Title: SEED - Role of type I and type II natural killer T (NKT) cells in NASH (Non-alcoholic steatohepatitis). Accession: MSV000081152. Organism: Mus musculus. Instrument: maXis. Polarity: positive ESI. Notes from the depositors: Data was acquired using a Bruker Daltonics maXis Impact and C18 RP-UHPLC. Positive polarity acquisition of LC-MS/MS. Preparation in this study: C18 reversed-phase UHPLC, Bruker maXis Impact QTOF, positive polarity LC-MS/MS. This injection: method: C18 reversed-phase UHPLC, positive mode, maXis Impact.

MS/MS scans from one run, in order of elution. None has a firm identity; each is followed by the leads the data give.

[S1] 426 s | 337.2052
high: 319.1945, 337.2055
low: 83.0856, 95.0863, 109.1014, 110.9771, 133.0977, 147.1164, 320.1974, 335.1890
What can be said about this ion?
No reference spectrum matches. Formula candidates: C16H33O5S+ (score 0.12, explains 56%). Precursor loses H2O to 319.1945.

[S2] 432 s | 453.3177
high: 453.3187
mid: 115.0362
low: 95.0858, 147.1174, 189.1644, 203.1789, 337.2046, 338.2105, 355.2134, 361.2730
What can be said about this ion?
C24H46NaO6+; most likely C24H46O6 as [M+Na]+. No structure assigned. This scan alone may not settle the call.
Assigned peaks: 453.3187 C24H46NaO6+ precursor | 203.1789 C15H23+ | 189.1644 C14H21+ | 147.1174 C11H15+ | 115.0362 C3H8NaO3+ | 95.0858 C7H11+

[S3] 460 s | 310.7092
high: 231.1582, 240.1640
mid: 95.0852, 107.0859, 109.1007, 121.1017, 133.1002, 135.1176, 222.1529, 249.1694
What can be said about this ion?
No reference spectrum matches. Formula: undetermined. Small ions: 109.1007 C8H13+, 107.0859 C8H11+, 95.0852 C7H11+.

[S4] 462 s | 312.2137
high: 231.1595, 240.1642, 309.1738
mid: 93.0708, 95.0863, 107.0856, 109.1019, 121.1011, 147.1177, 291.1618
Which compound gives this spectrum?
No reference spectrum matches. Formula: undetermined. Small ions: 109.1019 C8H13+, 107.0856 C8H11+, 95.0863 C7H11+.

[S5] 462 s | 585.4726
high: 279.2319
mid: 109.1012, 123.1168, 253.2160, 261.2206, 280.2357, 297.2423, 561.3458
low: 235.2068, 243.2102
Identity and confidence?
Ion formula probably C34H65O7+.
Assigned peaks: 297.2423 C18H33O3+ | 279.2319 C18H31O2+ | 261.2206 C18H29O+ | 253.2160 C16H29O2+ | 243.2102 C18H27+ | 235.2068 C16H27O+ | 123.1168 C9H15+ | 109.1012 C8H13+

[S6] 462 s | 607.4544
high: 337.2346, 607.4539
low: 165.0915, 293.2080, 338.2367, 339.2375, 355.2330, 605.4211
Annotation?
Ion formula probably C34H64NaO7+.
Assigned peaks: 607.4539 C34H64NaO7+ precursor | 337.2346 C18H34NaO4+ | 293.2080 C16H30NaO3+ | 165.0915 C10H13O2+

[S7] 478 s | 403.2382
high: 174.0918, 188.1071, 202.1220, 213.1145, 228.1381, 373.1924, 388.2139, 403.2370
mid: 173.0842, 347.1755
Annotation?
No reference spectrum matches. Formula candidates: C26H31N2O2+ (score 0.82, explains 88%). Assuming C26H31N2O2+: assigned ions: 373.1924 C24H25N2O2+, 347.1755 C22H23N2O2+, 228.1381 C15H18NO+, 202.1220 C13H16NO+, 188.1071 C12H14NO+, 174.0918 C11H12NO+. Precursor loses C4H8 to 347.1755.

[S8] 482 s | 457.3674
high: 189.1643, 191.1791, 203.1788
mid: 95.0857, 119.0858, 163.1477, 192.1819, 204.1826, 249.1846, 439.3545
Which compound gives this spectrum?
Tentatively Oleanolic acid, CC1(C)CCC2(C(=O)O)CCC3(C)C(=CCC4C5(C)CCC(O)C(C)(C)C5CCC43C)C2C1 or a related isomer (C30H48O3, [M+H]+). Likely class: Prenol lipids.
Structure candidates for C30H48O3 [M+H]+, most likely first: Oleanolic acid, CC1(C)CCC2(C(=O)O)CCC3(C)C(=CCC4C5(C)CCC(O)C(C)(C)C5CCC43C)C2C1, p=21% | Ursolic acid, CC1CCC2(C(=O)O)CCC3(C)C(=CCC4C5(C)CCC(O)C(C)(C)C5CCC43C)C2C1C, p=12% | Katonic acid, CC1(C(=O)O)CCC2(C)CCC3(C)C(=CCC4C5(C)CCC(O)C(C)(C)C5CCC43C)C2C1, p=7% | Ursolic acid (Malol), CC1CC(C(=O)O)C2CCC3(C)C(=CCC4C5(C)CCC(O)C(C)(C)C5CCC43C)C2C1C, p=5% | Oleanolic Acid (Caryophyllin), CC1(C)CC(C(=O)O)C2CCC3(C)C(=CCC4C5(C)CCC(O)C(C)(C)C5CCC43C)C2C1, p=5% | none of these, p=50%
Assigned peaks: 249.1846 C16H25O2+ | 203.1788 C15H23+ | 191.1791 C14H23+ | 189.1643 C14H21+ | 163.1477 C12H19+ | 119.0858 C9H11+ | 95.0857 C7H11+

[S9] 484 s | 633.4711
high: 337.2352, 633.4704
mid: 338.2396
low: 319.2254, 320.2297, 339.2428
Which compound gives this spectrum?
C36H66NaO7+; most likely C36H66O7 as [M+Na]+. No structure assigned.
Structure candidates for C36H66O7 [M+Na]+, most likely first: CCCCCC=CCC(O)C(O)CCCCCCCC(=O)OC(CCCCCCCC(=O)O)C(O)CC=CCCCCC (in silico), p=6% | CCCCCC=CCC(O)C(O)CCCCCCCC(=O)OC(CC=CCCCCC)C(O)CCCCCCCC(=O)O (in silico), p=3% | CCCCCCC(O)CC=CCCCCCCC(O)C(=O)OC(CCCCCCC=CCC(O)CCCCCC)C(=O)O (in silico), p=3% | none of these, p=88%
Assigned peaks: 633.4704 C36H66NaO7+ precursor | 337.2352 C18H34NaO4+ | 319.2254 C18H32NaO3+

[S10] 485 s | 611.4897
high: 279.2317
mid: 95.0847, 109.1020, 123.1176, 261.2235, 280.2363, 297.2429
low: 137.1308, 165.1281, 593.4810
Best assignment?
Ion formula probably C36H67O7+. Another ion of the same compound would help confirm this.
Assigned peaks: 297.2429 C18H33O3+ | 279.2317 C18H31O2+ | 165.1281 C11H17O+ | 123.1176 C9H15+ | 109.1020 C8H13+ | 95.0847 C7H11+

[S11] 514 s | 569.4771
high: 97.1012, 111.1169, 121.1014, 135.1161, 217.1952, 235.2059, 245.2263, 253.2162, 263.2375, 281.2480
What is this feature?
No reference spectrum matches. Formula candidates: C34H65O6+ (score 0.70, explains 86%). Top candidate: [M+H]+ of C34H64O6. Assuming C34H65O6+: fragments: 281.2480 C18H33O2+, 263.2375 C18H31O+, 253.2162 C16H29O2+, 245.2263 C18H29+, 235.2059 C16H27O+, 217.1952 C16H25+, 135.1161 C10H15+, 121.1014 C9H13+, 111.1169 C8H15+, 97.1012 C7H13+.

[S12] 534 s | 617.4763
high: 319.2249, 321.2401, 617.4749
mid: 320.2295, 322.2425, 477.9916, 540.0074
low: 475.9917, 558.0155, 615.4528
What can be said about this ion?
C36H66NaO6+; most likely C36H66O6 as [M+Na]+. No structure assigned. This scan alone may not settle the call.
Assigned peaks: 617.4749 C36H66NaO6+ precursor | 321.2401 C18H34NaO3+ | 319.2249 C18H32NaO3+

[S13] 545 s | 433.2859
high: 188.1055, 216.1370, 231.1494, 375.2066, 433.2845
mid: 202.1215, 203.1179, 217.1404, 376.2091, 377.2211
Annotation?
Ion formula probably C28H37N2O2+. This scan alone may not settle the call.

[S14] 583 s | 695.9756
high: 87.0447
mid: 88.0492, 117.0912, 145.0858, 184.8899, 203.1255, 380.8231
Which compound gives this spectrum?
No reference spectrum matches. Formula: undetermined. Small ions: 117.0912 C6H13O2+, 87.0447 C4H7O2+.

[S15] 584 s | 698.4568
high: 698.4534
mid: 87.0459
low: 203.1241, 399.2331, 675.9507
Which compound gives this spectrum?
Likely siloxane background ion. This scan alone may not settle the call.

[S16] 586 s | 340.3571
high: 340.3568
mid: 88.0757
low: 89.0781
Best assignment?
Ion formula probably C22H46NO+.
Assigned peaks: 340.3568 C22H46NO+ precursor | 88.0757 C4H10NO+

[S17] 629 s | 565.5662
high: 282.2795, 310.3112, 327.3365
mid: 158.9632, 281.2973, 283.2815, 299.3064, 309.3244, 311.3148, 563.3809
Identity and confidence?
Ion formula probably C36H73N2O2+. The call may need more than this one scan.
Structure candidates for C36H72N2O2 [M+H]+, most likely first: N-[2-(hexadecanoylamino)ethyl]octadecanamide, CCCCCCCCCCCCCCCCCC(=O)NCCNC(=O)CCCCCCCCCCCCCCC, p=11% | CCCCCCCCCCCCCCCC(=O)NCCN(CC)C(=O)CCCCCCCCCCCCCCC (in silico), p=5% | none of these, p=84%
Assigned peaks: 327.3365 C20H43N2O+ | 310.3112 C20H40NO+ | 299.3064 C18H39N2O+ | 282.2795 C18H36NO+

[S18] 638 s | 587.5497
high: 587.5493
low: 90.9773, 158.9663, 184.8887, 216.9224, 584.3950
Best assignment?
Likely inorganic or metal-containing ion.

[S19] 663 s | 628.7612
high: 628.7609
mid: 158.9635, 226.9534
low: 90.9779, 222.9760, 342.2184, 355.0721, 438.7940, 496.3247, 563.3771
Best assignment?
Likely inorganic or metal-containing ion.

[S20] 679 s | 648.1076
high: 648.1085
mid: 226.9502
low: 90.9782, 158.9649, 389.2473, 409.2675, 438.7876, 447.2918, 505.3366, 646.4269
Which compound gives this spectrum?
Likely inorganic or metal-containing ion. This scan alone may not settle the call.

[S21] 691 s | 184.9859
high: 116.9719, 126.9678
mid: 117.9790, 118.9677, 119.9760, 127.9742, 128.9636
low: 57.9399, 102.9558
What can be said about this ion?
Likely inorganic or metal-containing ion.

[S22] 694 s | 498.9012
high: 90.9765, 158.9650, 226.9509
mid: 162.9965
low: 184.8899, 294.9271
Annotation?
Probably not a sample metabolite as such: salt cluster ion, C7H3O10F6Na6+.

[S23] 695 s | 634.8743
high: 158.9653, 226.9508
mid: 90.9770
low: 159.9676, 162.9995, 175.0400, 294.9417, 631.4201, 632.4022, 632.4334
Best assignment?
Likely inorganic or metal-containing ion.

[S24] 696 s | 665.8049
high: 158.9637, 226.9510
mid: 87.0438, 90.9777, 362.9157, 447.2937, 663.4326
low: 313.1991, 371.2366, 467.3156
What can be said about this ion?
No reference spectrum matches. Formula: undetermined. Small ions: 87.0438 C4H7O2+.

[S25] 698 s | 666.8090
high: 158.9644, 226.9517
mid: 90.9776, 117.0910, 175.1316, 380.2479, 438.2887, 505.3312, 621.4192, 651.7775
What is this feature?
Likely inorganic or metal-containing ion.

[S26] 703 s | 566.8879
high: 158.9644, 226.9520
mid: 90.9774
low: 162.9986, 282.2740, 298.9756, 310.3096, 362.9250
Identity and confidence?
Likely inorganic or metal-containing ion.

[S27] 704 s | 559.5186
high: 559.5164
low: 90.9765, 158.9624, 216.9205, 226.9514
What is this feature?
Ion formula C34H68N2NaO2+; adduct and structure open. Another ion of the same compound would help confirm this.

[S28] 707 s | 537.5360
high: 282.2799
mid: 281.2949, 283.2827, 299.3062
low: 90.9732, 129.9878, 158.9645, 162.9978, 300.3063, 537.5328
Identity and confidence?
Tentatively N-[2-(hexadecanoylamino)ethyl]hexadecanamide, CCCCCCCCCCCCCCCC(=O)NCCNC(=O)CCCCCCCCCCCCCCC or a related isomer (C34H68N2O2, [M+H]+). Likely class: Fatty Acyls.
Structure candidates for C34H68N2O2 [M+H]+, most likely first: N-[2-(hexadecanoylamino)ethyl]hexadecanamide, CCCCCCCCCCCCCCCC(=O)NCCNC(=O)CCCCCCCCCCCCCCC, p=68% | none of these, p=32%
Assigned peaks: 537.5328 C34H69N2O2+ precursor | 299.3062 C18H39N2O+ | 282.2799 C18H36NO+ | 281.2949 C18H37N2+

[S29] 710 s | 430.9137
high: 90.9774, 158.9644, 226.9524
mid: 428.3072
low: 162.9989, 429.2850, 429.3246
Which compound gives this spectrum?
Probably not a sample metabolite as such: salt cluster ion, C6H6O12Na7+.

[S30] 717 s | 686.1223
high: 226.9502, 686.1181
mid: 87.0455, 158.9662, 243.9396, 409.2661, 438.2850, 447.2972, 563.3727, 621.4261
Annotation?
Likely inorganic or metal-containing ion. This scan alone may not settle the call.

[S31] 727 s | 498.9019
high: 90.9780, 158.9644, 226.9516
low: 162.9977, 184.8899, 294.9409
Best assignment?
Probably not a sample metabolite as such: salt cluster ion, C7H3O10F6Na6+.

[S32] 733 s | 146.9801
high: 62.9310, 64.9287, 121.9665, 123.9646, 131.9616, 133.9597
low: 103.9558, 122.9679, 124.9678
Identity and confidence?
Likely inorganic or metal-containing ion.

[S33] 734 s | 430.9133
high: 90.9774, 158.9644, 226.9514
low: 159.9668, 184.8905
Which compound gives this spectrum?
Probably not a sample metabolite as such: salt cluster ion, C6H6O12Na7+.

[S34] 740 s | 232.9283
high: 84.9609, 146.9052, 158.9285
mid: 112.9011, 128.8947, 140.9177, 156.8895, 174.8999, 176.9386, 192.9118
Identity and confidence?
Likely inorganic or metal-containing ion.

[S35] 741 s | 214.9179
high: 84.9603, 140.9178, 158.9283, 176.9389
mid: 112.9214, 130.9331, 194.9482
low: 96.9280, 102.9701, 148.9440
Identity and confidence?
Likely inorganic or metal-containing ion.
